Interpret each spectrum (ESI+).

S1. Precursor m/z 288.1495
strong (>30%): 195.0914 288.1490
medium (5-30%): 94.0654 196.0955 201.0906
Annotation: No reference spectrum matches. No confident formula. Fragments with one fitting formula: 94.0654 C6H8N+. Retention 3.1 min.

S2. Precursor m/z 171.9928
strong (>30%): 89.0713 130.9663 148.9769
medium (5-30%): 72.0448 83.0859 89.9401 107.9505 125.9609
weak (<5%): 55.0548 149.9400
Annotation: Likely inorganic or metal-containing ion. Confidence 0.80. Retention 3.1 min.

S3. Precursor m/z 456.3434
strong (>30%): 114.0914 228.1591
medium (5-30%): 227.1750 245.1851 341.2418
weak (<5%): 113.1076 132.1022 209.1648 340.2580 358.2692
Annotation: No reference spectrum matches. No confident formula. Fragments with one fitting formula: 114.0914 C6H12NO+. Retention 3.1 min.

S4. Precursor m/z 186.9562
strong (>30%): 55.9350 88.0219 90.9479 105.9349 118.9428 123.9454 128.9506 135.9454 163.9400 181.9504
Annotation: Likely inorganic or metal-containing ion. Confidence 0.80. Retention 3.1 min.

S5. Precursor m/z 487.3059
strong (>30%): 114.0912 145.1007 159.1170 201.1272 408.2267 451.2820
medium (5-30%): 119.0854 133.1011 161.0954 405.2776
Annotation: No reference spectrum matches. No confident formula. Fragments with one fitting formula: 159.1170 C12H15+, 119.0854 C9H11+, 114.0912 C6H12NO+. Retention 3.1 min.

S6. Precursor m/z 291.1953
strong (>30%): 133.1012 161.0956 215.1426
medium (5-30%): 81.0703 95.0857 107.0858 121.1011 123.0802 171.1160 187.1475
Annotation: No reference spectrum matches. No confident formula. Fragments with one fitting formula: 107.0858 C8H11+, 95.0857 C7H11+, 81.0703 C6H9+. Retention 3.1 min.

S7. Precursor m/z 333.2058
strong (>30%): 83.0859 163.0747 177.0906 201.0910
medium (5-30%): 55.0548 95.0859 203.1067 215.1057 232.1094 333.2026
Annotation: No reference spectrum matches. No confident formula. Fragments with one fitting formula: 95.0859 C7H11+, 83.0859 C6H11+, 55.0548 C4H7+. Retention 3.1 min.

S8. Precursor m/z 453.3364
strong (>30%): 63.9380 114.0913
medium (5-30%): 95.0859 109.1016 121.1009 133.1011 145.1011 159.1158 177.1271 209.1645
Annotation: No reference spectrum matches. No confident formula. Fragments with one fitting formula: 145.1011 C11H13+, 114.0913 C6H12NO+, 109.1016 C8H13+, 95.0859 C7H11+. Retention 3.1 min.

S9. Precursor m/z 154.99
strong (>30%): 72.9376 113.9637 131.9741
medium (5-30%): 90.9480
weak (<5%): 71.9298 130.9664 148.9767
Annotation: Likely inorganic or metal-containing ion. Confidence 0.80. Retention 3.1 min.

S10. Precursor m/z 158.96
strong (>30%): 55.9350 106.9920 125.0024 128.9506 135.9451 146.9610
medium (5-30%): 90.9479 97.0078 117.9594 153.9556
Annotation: Likely inorganic or metal-containing ion. Confidence 0.80. Retention 3.1 min.

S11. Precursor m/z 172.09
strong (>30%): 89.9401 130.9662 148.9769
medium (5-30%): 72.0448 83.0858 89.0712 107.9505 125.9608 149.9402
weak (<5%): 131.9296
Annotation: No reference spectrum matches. No confident formula. Fragments with one fitting formula: 83.0858 C6H11+. Retention 3.1 min.

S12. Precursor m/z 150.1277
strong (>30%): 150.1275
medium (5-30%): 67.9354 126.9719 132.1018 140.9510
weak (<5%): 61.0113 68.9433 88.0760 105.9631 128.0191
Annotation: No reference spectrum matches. No confident formula. Retention 3.1 min.

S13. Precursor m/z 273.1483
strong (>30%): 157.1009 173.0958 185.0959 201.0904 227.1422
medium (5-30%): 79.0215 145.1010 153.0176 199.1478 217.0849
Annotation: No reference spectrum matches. No confident formula. Fragments with one fitting formula: 157.1009 C12H13+, 145.1010 C11H13+. Retention 3.1 min.

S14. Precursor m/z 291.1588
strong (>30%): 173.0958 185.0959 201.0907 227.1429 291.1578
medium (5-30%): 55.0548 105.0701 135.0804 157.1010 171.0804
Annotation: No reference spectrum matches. No confident formula. Fragments with one fitting formula: 157.1010 C12H13+, 135.0804 C9H11O+, 105.0701 C8H9+, 55.0548 C4H7+. Retention 3.2 min.

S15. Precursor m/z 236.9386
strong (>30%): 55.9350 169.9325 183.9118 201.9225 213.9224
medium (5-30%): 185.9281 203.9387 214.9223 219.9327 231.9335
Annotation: Likely inorganic or metal-containing ion. Confidence 0.80. Retention 3.2 min.

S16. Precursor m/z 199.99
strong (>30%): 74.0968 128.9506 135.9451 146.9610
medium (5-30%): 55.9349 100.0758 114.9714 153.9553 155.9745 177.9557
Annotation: Reads as iron adduct ion (FeC4H13O3Cl+). Confidence 0.94. Retention 3.2 min.

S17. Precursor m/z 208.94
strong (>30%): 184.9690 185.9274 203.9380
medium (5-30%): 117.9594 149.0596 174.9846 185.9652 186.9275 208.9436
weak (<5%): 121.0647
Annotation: Likely inorganic or metal-containing ion. Confidence 0.80. Retention 3.2 min.

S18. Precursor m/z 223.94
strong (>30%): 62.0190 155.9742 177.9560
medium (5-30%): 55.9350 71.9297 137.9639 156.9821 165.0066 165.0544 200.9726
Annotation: Likely inorganic or metal-containing ion. Confidence 0.80. Retention 3.2 min.

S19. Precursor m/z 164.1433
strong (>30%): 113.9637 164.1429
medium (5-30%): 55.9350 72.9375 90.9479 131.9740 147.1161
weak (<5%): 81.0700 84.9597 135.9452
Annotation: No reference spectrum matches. No confident formula. Fragments with one fitting formula: 81.0700 C6H9+. Retention 3.2 min.

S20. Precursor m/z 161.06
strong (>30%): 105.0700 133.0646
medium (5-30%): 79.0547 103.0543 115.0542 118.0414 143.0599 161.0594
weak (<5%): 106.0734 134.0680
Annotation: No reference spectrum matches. No confident formula. Fragments with one fitting formula: 115.0542 C9H7+, 105.0700 C8H9+, 103.0543 C8H7+, 79.0547 C6H7+. Retention 3.2 min.

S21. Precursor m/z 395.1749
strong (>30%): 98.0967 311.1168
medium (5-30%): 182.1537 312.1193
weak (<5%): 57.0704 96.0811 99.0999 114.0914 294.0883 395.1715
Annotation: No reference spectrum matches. No confident formula. Fragments with one fitting formula: 98.0967 C6H12N+. Retention 3.2 min.

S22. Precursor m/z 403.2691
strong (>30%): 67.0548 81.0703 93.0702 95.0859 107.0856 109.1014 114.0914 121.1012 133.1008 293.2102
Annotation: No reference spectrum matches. No confident formula. Fragments with one fitting formula: 114.0914 C6H12NO+, 109.1014 C8H13+, 107.0856 C8H11+, 95.0859 C7H11+, 93.0702 C7H9+, 81.0703 C6H9+, 67.0548 C5H7+. Retention 3.2 min.

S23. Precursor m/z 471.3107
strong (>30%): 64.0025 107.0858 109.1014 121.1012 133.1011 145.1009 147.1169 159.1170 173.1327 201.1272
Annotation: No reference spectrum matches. No confident formula. Fragments with one fitting formula: 173.1327 C13H17+, 159.1170 C12H15+, 145.1009 C11H13+, 109.1014 C8H13+, 107.0858 C8H11+. Retention 3.2 min.

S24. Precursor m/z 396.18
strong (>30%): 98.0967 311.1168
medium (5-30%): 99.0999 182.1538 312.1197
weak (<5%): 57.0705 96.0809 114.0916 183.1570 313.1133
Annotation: [M+H]+ of C18H26N4O4S; best candidate, uncertain: CC(C)CC(=O)N1CCCC(COc2cccc3c2C(N)=NS(=O)(=O)N3)C1. The selected precursor is its M+1 isotope peak. Confidence 0.60. Retention 3.2 min.

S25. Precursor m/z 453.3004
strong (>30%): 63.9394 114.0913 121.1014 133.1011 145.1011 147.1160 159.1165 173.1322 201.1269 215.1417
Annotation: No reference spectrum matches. No confident formula. Fragments with one fitting formula: 173.1322 C13H17+, 159.1165 C12H15+, 145.1011 C11H13+, 114.0913 C6H12NO+. Retention 3.2 min.

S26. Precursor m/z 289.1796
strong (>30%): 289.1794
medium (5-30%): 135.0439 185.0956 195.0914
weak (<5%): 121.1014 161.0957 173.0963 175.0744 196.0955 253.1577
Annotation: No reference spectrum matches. No confident formula. Retention 3.2 min.

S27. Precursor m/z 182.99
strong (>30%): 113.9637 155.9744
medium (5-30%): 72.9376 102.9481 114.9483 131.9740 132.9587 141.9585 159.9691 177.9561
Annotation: Likely inorganic or metal-containing ion. Confidence 0.80. Retention 3.2 min.

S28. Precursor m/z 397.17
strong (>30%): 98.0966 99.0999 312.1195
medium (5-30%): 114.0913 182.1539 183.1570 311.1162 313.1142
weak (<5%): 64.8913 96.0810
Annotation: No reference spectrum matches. No confident formula. Fragments with one fitting formula: 114.0913 C6H12NO+, 98.0966 C6H12N+. Retention 3.2 min.

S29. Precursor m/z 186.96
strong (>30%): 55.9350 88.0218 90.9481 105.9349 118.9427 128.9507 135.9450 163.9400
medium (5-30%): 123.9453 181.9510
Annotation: Likely inorganic or metal-containing ion. Confidence 0.80. Retention 3.3 min.

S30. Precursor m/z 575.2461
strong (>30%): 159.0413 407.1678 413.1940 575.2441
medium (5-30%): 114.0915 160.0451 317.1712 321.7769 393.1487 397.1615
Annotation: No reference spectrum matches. No confident formula. Fragments with one fitting formula: 114.0915 C6H12NO+. Retention 3.3 min.

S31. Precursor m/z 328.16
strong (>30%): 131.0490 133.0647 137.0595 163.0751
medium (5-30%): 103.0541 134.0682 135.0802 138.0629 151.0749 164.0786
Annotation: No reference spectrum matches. No confident formula. Fragments with one fitting formula: 103.0541 C8H7+. Retention 3.3 min.

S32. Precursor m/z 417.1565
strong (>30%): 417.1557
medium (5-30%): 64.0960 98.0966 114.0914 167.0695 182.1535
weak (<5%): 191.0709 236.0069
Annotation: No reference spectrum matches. No confident formula. Fragments with one fitting formula: 114.0914 C6H12NO+, 98.0966 C6H12N+. Retention 3.3 min.

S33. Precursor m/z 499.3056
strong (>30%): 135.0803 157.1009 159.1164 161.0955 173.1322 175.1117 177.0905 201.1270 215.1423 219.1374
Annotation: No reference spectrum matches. No confident formula. Fragments with one fitting formula: 173.1322 C13H17+, 159.1164 C12H15+, 157.1009 C12H13+, 135.0803 C9H11O+. Retention 3.3 min.

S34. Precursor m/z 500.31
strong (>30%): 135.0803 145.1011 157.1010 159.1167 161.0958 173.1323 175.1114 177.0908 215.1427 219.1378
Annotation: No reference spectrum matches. No confident formula. Fragments with one fitting formula: 173.1323 C13H17+, 159.1167 C12H15+, 157.1010 C12H13+, 145.1011 C11H13+, 135.0803 C9H11O+. Retention 3.3 min.

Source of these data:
Species: Euphorbiaceae
Acquired on: Q-Exactive Plus
Preparation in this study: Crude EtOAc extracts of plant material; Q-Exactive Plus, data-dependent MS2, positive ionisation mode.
Method: Q-Exactive Plus, ddMS2, positive mode
Setting: New Caledonia
Extract: ethyl acetate
Material: plant crude extract
Title: New Caledonian Euphorbiaceae part1
